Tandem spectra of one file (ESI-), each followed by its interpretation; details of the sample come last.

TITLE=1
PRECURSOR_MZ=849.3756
59.0138:270 = C2H3O2-|69.0344:70 = C4H5O-|71.0138:228 = C3H3O2-|72.9930:64 = C2HO3-|75.0087:205 = C2H3O3-|
83.0503:93 = C5H7O-|85.0295:72 = C4H5O2-|87.0089:180 = C3H3O3-|89.0244:75 = C3H5O3-|101.0244:86 = C4H5O3-|
113.0247:69 = C5H5O3-|115.0038:324 = C4H3O4-|163.1128:60 = C11H15O-|171.1027:218 = C9H15O3-|175.0247:627 = C6H7O6-|
179.1077:50 = C11H15O2-|197.1182:454 = C11H17O3-|209.1183:999 = C12H17O3-|210.1217:45|227.1288:103 = C12H19O4-|
253.0922:47 = C9H17O8-|285.1334:90|713.3377:53 = C35H53O15-|729.3328:62 = C35H53O16-|731.3487:270 = C35H55O16-|
732.3536:52|771.3447:118 = C37H55O17-|849.3758:794 = C39H61O20- (precursor)
END
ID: Best ion formula, uncertain: C39H61O20-. Estimated probability 0.63. CE 27.5.

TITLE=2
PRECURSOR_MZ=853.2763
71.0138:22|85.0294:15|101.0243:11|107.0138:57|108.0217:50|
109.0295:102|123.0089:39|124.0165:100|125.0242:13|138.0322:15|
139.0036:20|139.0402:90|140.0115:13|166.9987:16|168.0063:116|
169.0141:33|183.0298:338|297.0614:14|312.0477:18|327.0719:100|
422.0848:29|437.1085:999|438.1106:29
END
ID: Small ions: 139.0402 C7H7O3-, 109.0295 C6H5O2-. No confident formula. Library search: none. CE 27.5.

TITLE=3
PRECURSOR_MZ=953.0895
95.0140:68 = C5H3O2-|123.0089:150|125.0245:211 = C6H5O3-|145.0298:58 = C9H5O2-|169.0143:235 = C7H5O5-|
173.0244:54|191.0350:62 = C10H7O4-|201.0193:117|203.0349:84 = C11H7O4-|229.0141:209|
230.0221:65|231.0296:189 = C12H7O5-|245.0091:102|247.0246:148 = C12H7O6-|249.0401:175 = C12H9O6-|
257.0090:105|273.0039:126|274.0119:120|275.0197:511 = C13H7O7-|299.9911:232|
300.9989:999|425.0148:57|765.0585:400 = C34H21O21-|766.0645:54|783.0665:67 = C34H23O22-|
784.0782:173 = C34H24O22-•|785.0837:424 = C34H25O22-|909.1006:305 = C40H29O25-
END
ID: Tentatively O=C(OC1C(O)OC2COC(=O)c3cc(O)c(O)c(O)c3-c3c(cc(O)c(O)c3O)C(=O)OC2C1OC(=O)c1cc(O)c(O)c(Oc2c(C(=O)O)cc(O)c(O)c2O)c1)c1cc(O)c(O)c(O)c1 or a related isomer (C41H30O27, [M-H]-). Class: Tannins. Estimated probability 0.51. CE 27.5.

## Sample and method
Species named by the depositors: Bergenia purpurascens
MS platform: Q Exactive
Dataset: Reference metabolome of Bergenia purpurascens, several tissues, redundant spectra removed
